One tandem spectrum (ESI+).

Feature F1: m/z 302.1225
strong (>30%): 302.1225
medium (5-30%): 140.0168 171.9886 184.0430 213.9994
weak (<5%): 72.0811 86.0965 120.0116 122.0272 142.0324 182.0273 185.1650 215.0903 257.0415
Fragments with one fitting formula: 86.0965 C5H12N+, 72.0811 C4H10N+. Commonly read as 86.0965 (leucine or isoleucine immonium), though other structures fit. Elutes at 1.0 min.

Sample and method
Sample origin: Homo sapiens
MS platform: Q Exactive
Study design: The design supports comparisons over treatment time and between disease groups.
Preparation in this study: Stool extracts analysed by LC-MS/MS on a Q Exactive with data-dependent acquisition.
Material: feces
Clinical group: Crohn's disease
Time: week 2
Project: Untargeted Metabolomics Samples UCSD
